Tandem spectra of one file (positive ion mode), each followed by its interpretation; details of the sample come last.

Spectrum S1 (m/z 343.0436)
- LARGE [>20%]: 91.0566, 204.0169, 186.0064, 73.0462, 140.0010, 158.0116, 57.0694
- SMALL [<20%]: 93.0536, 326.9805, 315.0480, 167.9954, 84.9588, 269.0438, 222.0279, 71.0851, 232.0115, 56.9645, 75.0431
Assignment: Mass differences fit CO to 315.0480. Fragments with one fitting formula: 93.0536 C3H9O3+, 75.0431 C3H7O2+, 71.0851 C5H11+, 57.0694 C4H9+. Retention time: 2.5 min.

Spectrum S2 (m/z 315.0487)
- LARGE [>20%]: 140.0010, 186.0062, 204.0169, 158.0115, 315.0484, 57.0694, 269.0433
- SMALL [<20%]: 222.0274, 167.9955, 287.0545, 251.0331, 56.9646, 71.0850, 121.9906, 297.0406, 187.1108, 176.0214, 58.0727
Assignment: Likely calcium adduct ion: CaC10H15N2O7+. Retention time: 2.5 min.

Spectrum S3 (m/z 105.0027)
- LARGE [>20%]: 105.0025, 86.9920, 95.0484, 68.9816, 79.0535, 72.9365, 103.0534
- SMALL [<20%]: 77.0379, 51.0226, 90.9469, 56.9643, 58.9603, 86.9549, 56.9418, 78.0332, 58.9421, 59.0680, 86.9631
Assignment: Mass differences fit H2O to 86.9920, 2 H2O to 68.9816. Retention time: 2.5 min.

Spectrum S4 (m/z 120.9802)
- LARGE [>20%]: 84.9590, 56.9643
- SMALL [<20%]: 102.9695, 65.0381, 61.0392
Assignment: Likely calcium adduct ion: CaCH5O4+. Retention time: 2.6 min.

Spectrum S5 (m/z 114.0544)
- LARGE [>20%]: 114.0542 [C5H8NO2+ precursor], 68.0489 [C4H6N+ (CH2O2 lost)], 86.0593 [C4H8NO+ (CO lost)], 72.0438 [C3H6NO+ (C2H2O lost)], 55.0174 [C3H3O+ (C2H5NO lost)], 86.0706
- SMALL [<20%]: 71.0315, 70.0645 [C4H8N+ (CO2 lost)], 97.0106, 69.0693, 70.0281 [C3H4NO+ (C2H4O lost)], 96.0801, 79.0536, 58.0646 [C3H8N+ (C2O2 lost)], 56.0490 [C3H6N+ (C2H2O2 lost)], 55.0538 [C4H7+ (CHNO2 lost)], 96.0439 [C5H6NO+ (H2O lost)], 84.0802
Assignment: Ion C5H8NO2+, likely [M+H]+ of C5H7NO2; structure open. Retention time: 2.6 min.

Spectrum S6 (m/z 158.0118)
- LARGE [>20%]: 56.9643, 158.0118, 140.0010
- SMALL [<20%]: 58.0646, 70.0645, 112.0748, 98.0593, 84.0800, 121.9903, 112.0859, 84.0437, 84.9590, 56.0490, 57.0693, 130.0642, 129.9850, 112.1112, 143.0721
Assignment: Likely calcium adduct ion: CaC4H8NO3+. Retention time: 2.6 min.

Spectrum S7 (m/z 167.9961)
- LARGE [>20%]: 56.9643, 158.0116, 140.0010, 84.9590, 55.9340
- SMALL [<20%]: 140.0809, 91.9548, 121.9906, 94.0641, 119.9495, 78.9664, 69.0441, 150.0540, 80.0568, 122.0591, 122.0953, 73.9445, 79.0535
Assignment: Likely calcium adduct ion: CaC5H6NO3+. Retention time: 2.6 min.

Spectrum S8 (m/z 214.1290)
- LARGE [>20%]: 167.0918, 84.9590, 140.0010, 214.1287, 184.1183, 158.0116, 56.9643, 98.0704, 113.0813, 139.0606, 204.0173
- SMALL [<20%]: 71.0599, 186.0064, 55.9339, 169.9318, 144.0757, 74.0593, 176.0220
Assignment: Mass differences fit CH2O to 184.1183. Fragments with one fitting formula: 167.0918 C7H11N4O+, 144.0757 C5H10N3O2+, 139.0606 C5H7N4O+, 113.0813 C4H9N4+, 98.0704 C4H8N3+, 71.0599 C3H7N2+. Retention time: 2.6 min.

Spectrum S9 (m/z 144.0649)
- LARGE [>20%]: 98.0956, 98.0593 [C5H8NO+ (CH2O2 lost)], 70.0646 [C4H8N+ (C2H2O3 lost)], 144.0647 [C6H10NO3+ precursor], 56.0491 [C3H6N+ (C3H4O3 lost)], 55.0538 [C4H7+ (C2H3NO3 lost)], 84.0437 [C4H6NO+ (C2H4O2 lost)]
- SMALL [<20%]: 129.9849, 126.0542 [C6H8NO2+ (H2O lost)], 88.0386 [C3H6NO2+ (C3H4O lost)], 69.0693 [C5H9+ (CHNO3 lost)], 115.0533, 96.0437 [C5H6NO+ (CH4O2 lost)], 56.9643, 84.0801, 84.9590, 57.0695 [C4H9+ (C2HNO3 lost)], 117.0691
Assignment: Ion formula C6H10NO3+; adduct and structure open. Retention time: 2.6 min.

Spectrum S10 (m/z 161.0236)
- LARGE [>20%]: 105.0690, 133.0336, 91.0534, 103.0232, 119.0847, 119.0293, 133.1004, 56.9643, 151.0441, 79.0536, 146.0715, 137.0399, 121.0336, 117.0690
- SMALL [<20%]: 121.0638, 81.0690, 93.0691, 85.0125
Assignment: Not annotated. Retention time: 2.6 min.

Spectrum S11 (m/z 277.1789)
- LARGE [>20%]: 235.1682 [C15H23O2+ (C2H2O lost)], 277.1790 [C17H25O3+ precursor], 57.0694 [C4H9+], 179.1055 [C11H15O2+ (C6H10O lost)]
- SMALL [<20%]: 93.0690 [C7H9+], 81.0691 [C6H9+], 95.0846 [C7H11+], 107.0847 [C8H11+], 176.9372, 147.0128, 67.0538, 158.9266, 219.1377, 235.1954, 79.0537, 55.0538, 121.0999, 177.1252
Assignment: Ion C17H25O3+, likely [M+H]+ of C17H24O3; structure open. Retention time: 2.6 min.
Ranked candidates for C17H24O3 [M+H]+: (2,6-ditert-butyl-4-formylphenyl) acetate, CC(=O)Oc1c(C(C)(C)C)cc(C=O)cc1C(C)(C)C (0.28); (2,4-ditert-butyl-6-formylphenyl) acetate, CC(=O)Oc1c(C=O)cc(C(C)(C)C)cc1C(C)(C)C (0.05); (3,6-ditert-butyl-2-formylphenyl) acetate, CC(=O)Oc1c(C(C)(C)C)ccc(C(C)(C)C)c1C=O (0.03); CC(=O)OC=C1C=C(C(C)(C)C)C(=O)C(C(C)(C)C)=C1 (0.03); something else (0.61)

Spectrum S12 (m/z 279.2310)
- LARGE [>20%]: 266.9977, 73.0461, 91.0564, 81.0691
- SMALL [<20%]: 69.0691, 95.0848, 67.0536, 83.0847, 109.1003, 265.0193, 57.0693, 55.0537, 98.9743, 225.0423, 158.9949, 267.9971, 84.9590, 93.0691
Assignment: Ion formula C18H31O2+; adduct and structure open. Some main peaks are unassigned, so the spectrum may be mixed. Retention time: 2.6 min.

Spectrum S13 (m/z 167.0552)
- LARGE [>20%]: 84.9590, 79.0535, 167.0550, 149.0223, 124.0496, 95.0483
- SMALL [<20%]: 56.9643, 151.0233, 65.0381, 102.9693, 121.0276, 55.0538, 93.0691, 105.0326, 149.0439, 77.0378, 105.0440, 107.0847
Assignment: Best ion formula, uncertain: C6H7N4O2+. The call may need more than this one scan. Retention time: 2.6 min.

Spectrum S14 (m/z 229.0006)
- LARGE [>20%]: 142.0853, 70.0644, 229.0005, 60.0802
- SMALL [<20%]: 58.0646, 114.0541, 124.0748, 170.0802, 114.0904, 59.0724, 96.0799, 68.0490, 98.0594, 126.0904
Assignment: Unknown. Retention time: 2.6 min.

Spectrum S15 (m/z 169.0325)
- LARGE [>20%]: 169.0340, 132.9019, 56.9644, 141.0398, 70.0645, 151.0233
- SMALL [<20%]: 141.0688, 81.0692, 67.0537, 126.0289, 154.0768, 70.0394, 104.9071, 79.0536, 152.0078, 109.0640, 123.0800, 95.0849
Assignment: Ion C5H5N4O3+, likely [M+H]+ of C5H4N4O3; structure open. Retention time: 2.6 min.

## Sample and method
Organism: Homo sapiens
MS platform: Orbitrap Fusion Lumos
Material: plasma (NIST RM 8231 suite)
Group: suite 1 material B
Extract: cold ethanol protein precipitation
Method: C18 HSS T3, positive mode
Data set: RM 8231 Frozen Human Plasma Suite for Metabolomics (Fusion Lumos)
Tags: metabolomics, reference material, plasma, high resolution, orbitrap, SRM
